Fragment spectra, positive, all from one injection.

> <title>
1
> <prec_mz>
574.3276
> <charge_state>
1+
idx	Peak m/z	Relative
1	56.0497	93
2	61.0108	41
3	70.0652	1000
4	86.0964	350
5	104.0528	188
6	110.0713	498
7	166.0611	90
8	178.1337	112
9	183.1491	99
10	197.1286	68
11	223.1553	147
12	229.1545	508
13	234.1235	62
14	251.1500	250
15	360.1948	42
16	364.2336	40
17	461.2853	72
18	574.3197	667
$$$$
Low-mass fragments fit 110.0713 C5H8N3+, 86.0964 C5H12N+, 70.0652 C4H8N+, 56.0497 C3H6N+. Commonly read as 110.0713 (histidine immonium), 86.0964 (leucine or isoleucine immonium), 70.0652 (proline immonium), though other structures fit. Retention 4.6 min.

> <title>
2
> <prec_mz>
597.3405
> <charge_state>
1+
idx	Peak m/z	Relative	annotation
1	65.9732	41
2	70.0651	1000	C4H8N+
3	72.0808	140	C4H10N+
4	213.0777	49	C11H9N4O+
5	263.1385	315	C14H19N2O3+
6	335.2177	50
7	360.1899	486	C17H24N6O3+•
8	597.3388	156	C31H45N6O6+ precursor
$$$$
Tentative composition C31H45N6O6+. Retention 5.6 min.

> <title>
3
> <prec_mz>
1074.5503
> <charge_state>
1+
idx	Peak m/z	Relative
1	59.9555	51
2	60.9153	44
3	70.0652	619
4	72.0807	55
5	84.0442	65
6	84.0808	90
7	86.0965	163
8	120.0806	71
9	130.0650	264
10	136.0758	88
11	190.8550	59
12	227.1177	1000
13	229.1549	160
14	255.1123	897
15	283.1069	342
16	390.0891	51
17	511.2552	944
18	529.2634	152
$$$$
Low-mass fragments fit 136.0758 C8H10NO+, 130.0650 C9H8N+, 120.0806 C8H10N+, 86.0965 C5H12N+, 84.0808 C5H10N+, 84.0442 C4H6NO+, 72.0807 C4H10N+, 70.0652 C4H8N+. Commonly read as 130.0650 (indole methylene), 86.0965 (leucine or isoleucine immonium), 70.0652 (proline immonium), though other structures fit. Retention 5.4 min.

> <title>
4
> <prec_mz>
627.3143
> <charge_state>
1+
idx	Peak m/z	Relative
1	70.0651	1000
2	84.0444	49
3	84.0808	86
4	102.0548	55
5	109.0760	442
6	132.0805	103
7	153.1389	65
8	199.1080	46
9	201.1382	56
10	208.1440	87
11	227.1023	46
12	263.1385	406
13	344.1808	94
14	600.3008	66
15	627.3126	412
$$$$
Ranked ion formulas (unconfirmed): C31H43N6O8+, score 0.12. Low-mass fragments fit 153.1389 C9H17N2+, 132.0805 C9H10N+, 109.0760 C6H9N2+, 102.0548 C4H8NO2+, 84.0808 C5H10N+, 70.0651 C4H8N+. Commonly read as 70.0651 (proline immonium), though other structures fit. Retention 5.3 min.

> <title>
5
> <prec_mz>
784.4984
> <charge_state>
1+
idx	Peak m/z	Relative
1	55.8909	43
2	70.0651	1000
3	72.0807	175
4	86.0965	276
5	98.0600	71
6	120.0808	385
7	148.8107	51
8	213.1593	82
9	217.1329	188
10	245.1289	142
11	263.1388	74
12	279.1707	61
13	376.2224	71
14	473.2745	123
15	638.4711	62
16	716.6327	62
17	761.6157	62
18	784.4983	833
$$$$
Low-mass fragments fit 120.0808 C8H10N+, 98.0600 C5H8NO+, 86.0965 C5H12N+, 72.0807 C4H10N+, 70.0651 C4H8N+. Commonly read as 120.0808 (phenylalanine immonium), 86.0965 (leucine or isoleucine immonium), 70.0651 (proline immonium), though other structures fit. Retention 5.3 min.

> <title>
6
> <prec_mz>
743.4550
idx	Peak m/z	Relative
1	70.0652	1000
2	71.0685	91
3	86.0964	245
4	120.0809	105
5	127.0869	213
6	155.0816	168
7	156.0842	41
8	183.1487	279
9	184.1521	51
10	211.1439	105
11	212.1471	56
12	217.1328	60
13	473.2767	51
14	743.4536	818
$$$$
Tentative composition C38H60N7O8+. What was isolated is the M+1 isotope of that ion. Retention 5.1 min.

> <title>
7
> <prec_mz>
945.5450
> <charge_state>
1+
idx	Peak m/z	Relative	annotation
1	70.0651	1000	C4H8N+
2	217.1339	98	C13H17N2O+
3	229.1544	416	C11H21N2O3+
4	245.1274	45
5	473.2751	561
6	945.5453	40	C50H73N8O10+ precursor
$$$$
Likely formula C25H36N4O5 ([2M+H]+, ion C50H73N8O10+). This ion alone may not settle the call. Retention 4.6 min.

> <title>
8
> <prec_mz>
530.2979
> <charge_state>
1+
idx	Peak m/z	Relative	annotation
1	70.0652	1000	C4H8N+
2	120.0807	93	C8H10N+
3	127.0865	240	C6H11N2O+
4	155.0815	178	C7H11N2O2+
5	229.1544	331	C11H21N2O3+
6	530.2972	604	C27H40N5O6+ precursor
$$$$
[M+H]+ of C27H39N5O6; a weak lead is CCC(C)C(NC(=O)C1CCCN1C(=O)CNC(=O)C1CCCN1C(=O)C(N)Cc1ccccc1)C(=O)O or something close to it. Likely class: Polypeptides. Retention 4.7 min.
Chance of each structure for C27H39N5O6 [M+H]+: CCC(C)C(NC(=O)C1CCCN1C(=O)CNC(=O)C1CCCN1C(=O)C(N)Cc1ccccc1)C(=O)O 0.40; CC(C)CC(NC(=O)C1CCCN1C(=O)CNC(=O)C1CCCN1C(=O)C(N)Cc1ccccc1)C(=O)O (in silico) 0.04; none of these 0.56

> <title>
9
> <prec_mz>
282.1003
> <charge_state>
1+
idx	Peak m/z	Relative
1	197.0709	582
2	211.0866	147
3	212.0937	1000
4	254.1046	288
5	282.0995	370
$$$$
Ranked ion formulas (unconfirmed): C13H17ClN3O2+, score 0.64. If right, neutral C13H16ClN3O2, [M+H]+. Neutral losses: CO to 254.1046. Retention 6.2 min.

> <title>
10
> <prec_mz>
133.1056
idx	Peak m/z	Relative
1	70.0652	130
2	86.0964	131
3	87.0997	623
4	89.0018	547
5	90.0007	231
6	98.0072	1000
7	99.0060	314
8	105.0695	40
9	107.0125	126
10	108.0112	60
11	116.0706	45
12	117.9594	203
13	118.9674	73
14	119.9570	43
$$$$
Tentative composition C6H14NO2+. What was isolated is the M+1 isotope of that ion. Retention 5.7 min.

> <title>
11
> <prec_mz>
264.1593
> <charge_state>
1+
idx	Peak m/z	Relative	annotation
1	71.0856	102	C5H11+ (loss of C10H11NO3)
2	99.0804	52	C6H11O+ (loss of C9H11NO2)
3	120.0808	1000	C8H10N+ (loss of C7H12O3)
4	166.0862	499	C9H12NO2+ (loss of C6H10O)
$$$$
[M+H]+ of C15H21NO3; a weak lead is 2-(4-methylpentanoylamino)-3-phenylpropanoic acid, CC(C)CCC(=O)NC(Cc1ccccc1)C(=O)O or something close to it. Likely class: Carboxylic acids and derivatives. Retention 5.8 min.
Chance of each structure for C15H21NO3 [M+H]+: Phe-C6:0, CCCCCC(=O)NC(Cc1ccccc1)C(=O)O 0.10; 2-(4-methylpentanoylamino)-3-phenylpropanoic acid, CC(C)CCC(=O)NC(Cc1ccccc1)C(=O)O 0.07; none of these 0.83

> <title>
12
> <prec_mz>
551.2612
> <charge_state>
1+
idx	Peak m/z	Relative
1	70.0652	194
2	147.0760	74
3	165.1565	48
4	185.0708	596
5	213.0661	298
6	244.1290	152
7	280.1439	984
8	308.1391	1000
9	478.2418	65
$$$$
Low-mass fragments fit 147.0760 C5H11N2O3+, 70.0652 C4H8N+. Commonly read as 70.0652 (proline immonium), though other structures fit. Retention 6.0 min.

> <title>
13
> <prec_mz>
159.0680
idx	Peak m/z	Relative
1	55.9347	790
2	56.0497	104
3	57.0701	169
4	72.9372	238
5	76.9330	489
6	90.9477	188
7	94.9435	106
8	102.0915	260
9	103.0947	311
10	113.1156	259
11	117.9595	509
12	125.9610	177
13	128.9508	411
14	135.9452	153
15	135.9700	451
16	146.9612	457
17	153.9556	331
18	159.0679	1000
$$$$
Likely inorganic or metal-containing ion. Retention 6.0 min.

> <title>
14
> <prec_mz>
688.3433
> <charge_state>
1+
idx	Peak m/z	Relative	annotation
1	70.0653	124	C4H8N+
2	84.0808	49	C5H10N+
3	100.9185	30
4	110.0714	38	C5H8N3+
5	115.1019	33
6	132.0819	38
7	222.1232	32	C11H16N3O2+
8	230.2551	35
9	244.0553	37	C7H7N7NaO2+
10	250.1199	33	C15H17NNaO+
11	339.7234	34
12	368.1227	48
13	465.1747	246	C22H26N4NaO6+
14	548.2464	105	C27H35N5NaO6+ (loss of C7H12N2O)
15	578.2575	199	C28H37N5NaO7+ (loss of C6H10N2)
16	661.3299	69	C33H46N6NaO7+ (loss of HCN)
17	688.3397	1000	C34H47N7NaO7+ precursor
$$$$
Likely formula C34H47N7O7 ([M+Na]+, ion C34H47N7NaO7+). This ion alone may not settle the call. Retention 5.5 min.

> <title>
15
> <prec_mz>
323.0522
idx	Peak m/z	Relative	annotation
1	51.9418	43
2	56.0498	58	C3H6N+
3	83.0085	49
4	100.0214	219	C4H6NS+
5	102.0373	182	C4H8NS+
6	102.0550	86	C4H8NO2+
7	130.0494	52	C5H8NO3+ (loss of C9H7NS2)
8	146.0269	191	C5H8NO2S+ (loss of C9H7NOS)
9	178.0320	505	C9H8NOS+ (loss of C5H7NO2S)
10	187.1582	53
11	190.0323	215	C10H8NOS+ (loss of C4H7NO2S)
12	219.0586	484	C11H11N2OS+ (loss of C3H4O2S)
13	222.0040	97	C10H8NOS2+ (loss of C4H7NO2)
14	279.0625	308	C13H15N2OS2+ (loss of CO2)
15	323.0512	1000	C14H15N2O3S2+ precursor
$$$$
[M+H]+ of C14H14N2O3S2, probably CN1C(C(=O)O)CSC1c1csc(-c2ccccc2O)n1. Retention 5.3 min.
Chance of each structure for C14H14N2O3S2 [M+H]+: CN1C(C(=O)O)CSC1c1csc(-c2ccccc2O)n1 0.71; none of these 0.29

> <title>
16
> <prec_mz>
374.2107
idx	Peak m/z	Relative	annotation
1	56.0498	113	C3H6N+
2	61.0109	61	C2H5S+
3	68.0496	121	C4H6N+
4	69.0698	68	C5H9+
5	70.0652	388	C4H8N+
6	71.0685	76
7	72.0807	67	C4H10N+
8	86.0964	252	C5H12N+
9	116.0704	344	C5H10NO2+
10	124.1118	244	C8H14N+
11	153.1390	68	C9H17N2+
12	167.1179	283	C9H15N2O+
13	181.1333	215	C10H17N2O+ (loss of C7H15NO3S)
14	209.1283	216	C11H17N2O2+ (loss of C6H15NO2S)
15	210.0788	68	C7H16NO4S+ (loss of C10H16N2)
16	213.1235	547	C10H17N2O3+ (loss of C7H15NOS)
17	326.2070	1000	C16H28N3O4+ (loss of CH4S)
18	329.0956	103
$$$$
Tentative composition C17H32N3O4S+. Retention 5.1 min.

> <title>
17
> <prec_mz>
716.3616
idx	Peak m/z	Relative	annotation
1	70.0651	1000	C4H8N+
2	86.0964	120	C5H12N+
3	116.0705	125	C5H10NO2+
4	183.1489	333	C10H19N2O+
5	202.0610	63	C10H8N3O2+
6	211.1442	127	C11H19N2O2+
7	250.0821	111	C11H12N3O4+
8	260.0660	259	C12H10N3O4+
9	278.0764	145	C12H12N3O5+
10	297.1340	136
11	326.2076	189
12	345.1554	341
13	363.1651	219
14	583.2863	73	C29H39N6O7+ (loss of C5H11NO3)
15	601.2964	106	C29H41N6O8+ (loss of C5H9NO2)
16	650.3296	111	C33H44N7O7+ (loss of CH6O3)
17	698.3486	395	C34H48N7O9+ (loss of H2O)
18	716.3541	166	C34H50N7O10+ precursor
$$$$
Tentative composition C34H50N7O10+. Retention 5.1 min.

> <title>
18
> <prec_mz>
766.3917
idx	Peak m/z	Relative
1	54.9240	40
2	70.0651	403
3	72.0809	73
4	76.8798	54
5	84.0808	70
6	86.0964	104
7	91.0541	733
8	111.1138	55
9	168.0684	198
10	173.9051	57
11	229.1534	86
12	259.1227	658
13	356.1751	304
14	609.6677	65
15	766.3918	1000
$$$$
Low-mass fragments fit 91.0541 C7H7+, 86.0964 C5H12N+, 84.0808 C5H10N+, 72.0809 C4H10N+, 70.0651 C4H8N+. Commonly read as 91.0541 (benzyl or tropylium), 70.0651 (proline immonium), though other structures fit. Retention 5.4 min.

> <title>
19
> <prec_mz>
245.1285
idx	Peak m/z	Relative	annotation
1	57.0701	58	C4H9+ (loss of C10H8N2O2)
2	69.0699	72	C5H9+ (loss of C9H8N2O2)
3	70.0651	678	C4H8N+ (loss of C10H9NO2)
4	81.0698	61	C6H9+ (loss of C8H8N2O2)
5	82.0729	66
6	83.0854	136	C6H11+ (loss of C8H6N2O2)
7	93.0699	61	C7H9+ (loss of C7H8N2O2)
8	97.1012	63	C7H13+ (loss of C7H4N2O2)
9	98.0599	162	C5H8NO+ (loss of C9H9NO)
10	120.0807	717	C8H10N+ (loss of C6H7NO2)
11	154.0733	156	C7H10N2O2+•
12	163.1488	63
13	164.1514	121
14	181.1773	197
15	182.1631	67
16	217.1344	73	C13H17N2O+ (loss of CO)
17	227.1835	1000
18	245.1281	698	C14H17N2O2+ precursor
$$$$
Ion formula C14H17N2O2+; adduct and structure open. Retention 5.5 min.

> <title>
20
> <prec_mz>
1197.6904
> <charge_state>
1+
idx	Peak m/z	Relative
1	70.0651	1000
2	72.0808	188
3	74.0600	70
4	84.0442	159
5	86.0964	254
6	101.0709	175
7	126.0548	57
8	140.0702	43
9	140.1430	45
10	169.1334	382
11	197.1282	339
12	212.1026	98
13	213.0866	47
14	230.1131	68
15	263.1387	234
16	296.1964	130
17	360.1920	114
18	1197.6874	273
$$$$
Low-mass fragments fit 169.1334 C9H17N2O+, 126.0548 C6H8NO2+, 101.0709 C4H9N2O+, 86.0964 C5H12N+, 84.0442 C4H6NO+, 74.0600 C3H8NO+, 72.0808 C4H10N+, 70.0651 C4H8N+. Commonly read as 86.0964 (leucine or isoleucine immonium), 84.0442 (glutamate or glutamine fragment), 70.0651 (proline immonium), though other structures fit. Retention 4.9 min.

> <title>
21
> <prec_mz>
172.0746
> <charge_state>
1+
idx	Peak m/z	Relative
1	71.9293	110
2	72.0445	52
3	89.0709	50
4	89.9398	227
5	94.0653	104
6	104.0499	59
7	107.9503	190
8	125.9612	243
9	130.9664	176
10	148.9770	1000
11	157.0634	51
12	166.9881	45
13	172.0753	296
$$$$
Low-mass fragments fit 104.0499 C7H6N+, 94.0653 C6H8N+, 72.0445 C3H6NO+. Retention 5.9 min.

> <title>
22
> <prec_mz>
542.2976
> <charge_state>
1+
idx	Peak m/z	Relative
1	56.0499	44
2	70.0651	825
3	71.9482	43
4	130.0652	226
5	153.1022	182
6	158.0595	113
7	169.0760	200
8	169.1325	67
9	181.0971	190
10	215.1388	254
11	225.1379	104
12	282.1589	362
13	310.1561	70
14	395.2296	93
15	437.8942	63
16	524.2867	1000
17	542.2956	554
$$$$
Neutral losses: H2O to 524.2867. Low-mass fragments fit 158.0595 C10H8NO+, 153.1022 C8H13N2O+, 130.0652 C9H8N+, 70.0651 C4H8N+. Commonly read as 130.0652 (indole methylene), 70.0651 (proline immonium), though other structures fit. Retention 5.3 min.

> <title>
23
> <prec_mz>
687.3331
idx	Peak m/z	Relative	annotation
1	70.0652	1000	C4H8N+
2	86.0964	73	C5H12N+
3	120.0808	102	C8H10N+
4	167.0815	82	C8H11N2O2+
5	212.1027	41	C9H14N3O3+
6	217.0815	59	C8H13N2O5+
7	229.1545	236	C11H21N2O3+
8	440.2499	111
$$$$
Tentative composition C28H47N8O12+. Retention 4.6 min.

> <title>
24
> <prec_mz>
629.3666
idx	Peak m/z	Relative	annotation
1	70.0651	1000	C4H8N+
2	72.0808	58	C4H10N+
3	86.0965	81	C5H12N+
4	120.0806	61	C8H10N+
5	127.0864	155	C6H11N2O+
6	155.0815	125	C7H11N2O2+
7	183.1490	170	C10H19N2O+
8	211.1436	51	C11H19N2O2+
9	217.1333	74	C13H17N2O+
10	229.1543	88	C11H21N2O3+
11	629.3654	543	C32H49N6O7+ precursor
$$$$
[M+H]+ of C32H48N6O7; a weak lead is CCC(C)C(NC(=O)C1CCCN1C(=O)C(Cc1ccccc1)NC(=O)C1CCCN1C(=O)CN)C(=O)NC(C(=O)O)C(C)C or something close to it. Likely class: Polypeptides. Retention 4.8 min.
Chance of each structure for C32H48N6O7 [M+H]+: CCC(C)C(NC(=O)C1CCCN1C(=O)C(Cc1ccccc1)NC(=O)C1CCCN1C(=O)CN)C(=O)NC(C(=O)O)C(C)C 0.44; CC(C)CC(NC(=O)C1CCCN1C(=O)C(Cc1ccccc1)NC(=O)C1CCCN1C(=O)CN)C(=O)NC(C(=O)O)C(C)C (in silico) 0.07; none of these 0.49

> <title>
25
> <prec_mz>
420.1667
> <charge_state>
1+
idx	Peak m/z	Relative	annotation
1	57.0701	68	C4H9+
2	71.0856	204	C5H11+
3	85.1007	60	C6H13+
4	105.9316	36
5	131.9076	43
6	136.0504	202	C6H6N3O+
7	149.0235	84	C8H5O3+
8	164.0453	247	C7H6N3O2+
9	175.0612	328	C8H7N4O+
10	207.0515	41	C8H7N4O3+
11	231.1236	483	C12H15N4O+ (loss of C10H7NO3)
12	261.0767	192	C15H9N4O+ (loss of C7H13NO3)
13	261.7242	43
14	275.1138	73	C13H15N4O3+ (loss of C9H7NO)
15	307.0817	41	C16H11N4O3+ (loss of C6H11NO)
16	374.1619	115	C21H20N5O2+ (loss of CH2O2)
17	420.1659	1000	C22H22N5O4+ precursor
$$$$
Likely formula C22H21N5O4 ([M+H]+, ion C22H22N5O4+). Retention 5.6 min.

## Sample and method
Organism: Pseudomonas aeruginosa
Instrument: Q Exactive
Extract: methanol
Medium: Lysogeny Broth (LB)
Health: cystic fibrosis clinical isolate
Strain: isolate VVP77
Material: culture
Data set: P aeruginosa specialized metabolome
Keywords: cystic fibrosis, pseudomonas
